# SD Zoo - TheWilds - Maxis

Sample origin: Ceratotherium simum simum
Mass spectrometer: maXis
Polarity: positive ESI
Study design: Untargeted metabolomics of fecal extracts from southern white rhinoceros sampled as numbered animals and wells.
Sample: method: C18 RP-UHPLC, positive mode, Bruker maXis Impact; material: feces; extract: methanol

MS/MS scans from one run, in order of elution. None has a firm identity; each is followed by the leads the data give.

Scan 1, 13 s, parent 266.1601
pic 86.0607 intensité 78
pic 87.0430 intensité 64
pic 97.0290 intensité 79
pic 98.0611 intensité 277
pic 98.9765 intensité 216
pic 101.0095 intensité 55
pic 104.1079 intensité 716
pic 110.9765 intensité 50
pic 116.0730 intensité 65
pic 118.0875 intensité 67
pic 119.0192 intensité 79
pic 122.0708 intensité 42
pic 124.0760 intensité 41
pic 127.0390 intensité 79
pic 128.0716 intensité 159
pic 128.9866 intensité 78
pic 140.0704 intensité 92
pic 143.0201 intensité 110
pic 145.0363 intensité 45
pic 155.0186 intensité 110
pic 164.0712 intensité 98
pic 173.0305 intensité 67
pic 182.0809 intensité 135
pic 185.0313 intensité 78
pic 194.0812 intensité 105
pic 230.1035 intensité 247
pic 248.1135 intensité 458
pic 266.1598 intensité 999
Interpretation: Composition C11H24NO6+; not identified further. This scan alone may not settle the call.

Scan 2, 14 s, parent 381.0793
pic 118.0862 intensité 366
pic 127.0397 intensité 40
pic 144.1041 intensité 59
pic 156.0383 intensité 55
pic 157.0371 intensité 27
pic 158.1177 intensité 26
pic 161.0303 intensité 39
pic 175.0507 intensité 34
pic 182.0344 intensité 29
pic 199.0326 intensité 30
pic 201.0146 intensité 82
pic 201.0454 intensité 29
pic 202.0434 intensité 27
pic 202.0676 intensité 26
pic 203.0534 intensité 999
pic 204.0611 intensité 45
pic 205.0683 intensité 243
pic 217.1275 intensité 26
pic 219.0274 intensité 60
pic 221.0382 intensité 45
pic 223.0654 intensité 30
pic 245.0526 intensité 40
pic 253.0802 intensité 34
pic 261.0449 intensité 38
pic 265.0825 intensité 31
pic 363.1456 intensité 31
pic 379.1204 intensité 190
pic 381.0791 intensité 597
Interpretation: Low-mass fragments fit 118.0862 C5H12NO2+. Tentative formulas, best first: C13H21N2O7S2+ 0.11.

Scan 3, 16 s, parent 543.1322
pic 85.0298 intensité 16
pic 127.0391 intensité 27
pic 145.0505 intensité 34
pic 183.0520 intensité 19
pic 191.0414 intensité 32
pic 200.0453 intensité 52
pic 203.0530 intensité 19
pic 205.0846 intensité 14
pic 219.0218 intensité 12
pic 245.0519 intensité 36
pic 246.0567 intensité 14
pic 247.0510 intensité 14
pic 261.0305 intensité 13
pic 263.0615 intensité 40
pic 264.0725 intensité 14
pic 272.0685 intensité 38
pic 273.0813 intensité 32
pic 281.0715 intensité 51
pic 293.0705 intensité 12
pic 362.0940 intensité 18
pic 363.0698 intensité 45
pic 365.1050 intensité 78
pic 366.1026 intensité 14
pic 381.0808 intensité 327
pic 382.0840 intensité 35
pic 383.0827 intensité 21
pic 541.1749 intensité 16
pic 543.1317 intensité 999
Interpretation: Neutral losses: C6H10O5 to 381.0808, C6H12O6 to 363.0698.

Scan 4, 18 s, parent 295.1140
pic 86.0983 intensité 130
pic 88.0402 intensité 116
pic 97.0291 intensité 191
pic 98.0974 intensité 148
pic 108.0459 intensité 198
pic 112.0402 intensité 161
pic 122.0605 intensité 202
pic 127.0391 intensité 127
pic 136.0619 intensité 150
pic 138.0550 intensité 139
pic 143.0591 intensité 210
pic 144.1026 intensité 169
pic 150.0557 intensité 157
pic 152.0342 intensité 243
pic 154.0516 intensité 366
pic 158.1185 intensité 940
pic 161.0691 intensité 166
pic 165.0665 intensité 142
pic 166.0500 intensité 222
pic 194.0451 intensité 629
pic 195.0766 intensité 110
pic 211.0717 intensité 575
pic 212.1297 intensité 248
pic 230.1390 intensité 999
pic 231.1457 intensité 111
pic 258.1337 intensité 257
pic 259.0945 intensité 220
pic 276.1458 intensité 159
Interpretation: Likely formula C10H18N2O8 ([M+H]+, ion C10H19N2O8+). This scan alone may not settle the call. (p = 0.90).
Fragment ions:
88.0402 C3H6NO2+
97.0291 C5H5O2+
98.0974 C6H12N+
108.0459 C6H6NO+
112.0402 C5H6NO2+
122.0605 C7H8NO+
127.0391 C6H7O3+
136.0619 C4H10NO4+
138.0550 C7H8NO2+
144.1026 C7H14NO2+
150.0557 C8H8NO2+
152.0342 C7H6NO3+
154.0516 C7H8NO3+
158.1185 C8H16NO2+
165.0665 C8H9N2O2+
166.0500 C8H8NO3+
194.0451 C9H8NO4+
195.0766 C9H11N2O3+
211.0717 C9H11N2O4+ loss of CH8O4
259.0945 C10H15N2O6+ loss of 2 H2O
Possible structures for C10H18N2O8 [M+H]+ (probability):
NC(=O)CC(NC(C=O)C(O)C(O)C(O)CO)C(=O)O (in silico) 0.12
Fructose-asparagine, NC(=O)CC(NCC(=O)C(O)C(O)C(O)CO)C(=O)O 0.09
NC(=O)CC(NCC1(O)OCC(O)C(O)C1O)C(=O)O 0.04
other 0.75

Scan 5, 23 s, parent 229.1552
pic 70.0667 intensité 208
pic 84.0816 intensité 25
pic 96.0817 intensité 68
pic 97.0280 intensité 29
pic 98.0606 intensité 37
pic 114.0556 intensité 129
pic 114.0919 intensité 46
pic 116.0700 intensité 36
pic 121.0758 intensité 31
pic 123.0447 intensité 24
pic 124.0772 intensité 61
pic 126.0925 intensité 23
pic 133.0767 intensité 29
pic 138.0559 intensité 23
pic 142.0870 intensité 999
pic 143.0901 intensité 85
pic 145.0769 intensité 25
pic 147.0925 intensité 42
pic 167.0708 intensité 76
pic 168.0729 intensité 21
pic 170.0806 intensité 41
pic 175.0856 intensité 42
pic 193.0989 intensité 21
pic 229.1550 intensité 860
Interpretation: Tentatively Tmap, CC(C(=O)N1CCCC1C(=O)[O-])[N+](C)(C)C (C11H21N2O3, [M]+). (p = 0.65).
Fragment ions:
96.0817 C6H10N+
114.0556 C5H8NO2+
114.0919 C6H12NO+
124.0772 C7H10NO+
142.0870 C7H12NO2+ loss of C4H9NO
147.0925 C9H11N2+ loss of C2H10O3
229.1550 precursor
Possible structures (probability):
Tmap, CC(C(=O)N1CCCC1C(=O)[O-])[N+](C)(C)C as [M]+ 0.65
C[N+](C)(C)CCC(=O)N1CCCC1C(=O)O as [M]+ (in silico) 0.03
other 0.32

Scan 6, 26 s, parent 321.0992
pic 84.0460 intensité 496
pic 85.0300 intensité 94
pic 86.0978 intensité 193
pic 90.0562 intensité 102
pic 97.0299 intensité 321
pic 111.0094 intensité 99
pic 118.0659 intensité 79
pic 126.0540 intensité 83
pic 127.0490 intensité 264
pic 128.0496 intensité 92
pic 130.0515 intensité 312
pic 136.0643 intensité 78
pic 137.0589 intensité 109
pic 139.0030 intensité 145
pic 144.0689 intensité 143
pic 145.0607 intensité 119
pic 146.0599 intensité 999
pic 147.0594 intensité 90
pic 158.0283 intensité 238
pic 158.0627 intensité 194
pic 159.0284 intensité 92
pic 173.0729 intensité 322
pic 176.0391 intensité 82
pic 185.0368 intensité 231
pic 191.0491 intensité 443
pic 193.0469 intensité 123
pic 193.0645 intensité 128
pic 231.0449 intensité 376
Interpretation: Low-mass fragments fit 130.0515 C5H8NO3+, 118.0659 C8H8N+, 97.0299 C5H5O2+, 90.0562 C3H8NO2+, 86.0978 C5H12N+. Often a marker: 86.0978 (leucine or isoleucine immonium); isomers are possible.

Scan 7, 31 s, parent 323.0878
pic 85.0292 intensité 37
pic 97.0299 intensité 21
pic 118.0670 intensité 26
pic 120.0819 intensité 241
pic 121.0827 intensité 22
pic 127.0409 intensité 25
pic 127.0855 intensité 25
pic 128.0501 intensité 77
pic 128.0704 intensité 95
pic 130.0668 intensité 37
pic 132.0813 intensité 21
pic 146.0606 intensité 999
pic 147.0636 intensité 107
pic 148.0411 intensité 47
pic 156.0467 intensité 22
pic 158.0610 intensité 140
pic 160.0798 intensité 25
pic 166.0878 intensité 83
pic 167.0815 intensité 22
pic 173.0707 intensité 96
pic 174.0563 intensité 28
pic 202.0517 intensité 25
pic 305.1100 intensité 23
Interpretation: Low-mass fragments fit 166.0878 C9H12NO2+, 128.0501 C9H6N+, 120.0819 C8H10N+. Often a marker: 120.0819 (phenylalanine immonium); isomers are possible.

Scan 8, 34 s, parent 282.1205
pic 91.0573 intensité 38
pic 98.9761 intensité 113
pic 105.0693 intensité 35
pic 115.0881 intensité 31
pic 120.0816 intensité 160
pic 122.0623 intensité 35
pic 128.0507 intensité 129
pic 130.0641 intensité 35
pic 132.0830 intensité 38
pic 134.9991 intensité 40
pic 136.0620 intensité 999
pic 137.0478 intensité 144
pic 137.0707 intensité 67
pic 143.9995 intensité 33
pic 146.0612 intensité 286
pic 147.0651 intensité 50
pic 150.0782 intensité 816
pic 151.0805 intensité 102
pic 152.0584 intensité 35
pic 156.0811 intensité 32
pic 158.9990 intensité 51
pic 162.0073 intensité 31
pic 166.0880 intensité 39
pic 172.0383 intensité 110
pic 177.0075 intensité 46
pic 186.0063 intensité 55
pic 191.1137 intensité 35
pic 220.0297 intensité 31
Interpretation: Ion formula probably C11H16N5O4+. Likely class: Purine nucleosides. (p = 0.84).
Fragment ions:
120.0816 C8H10N+
128.0507 C9H6N+
136.0620 C5H6N5+
137.0478 C7H7NO2+•
146.0612 C9H8NO+
150.0782 C6H8N5+
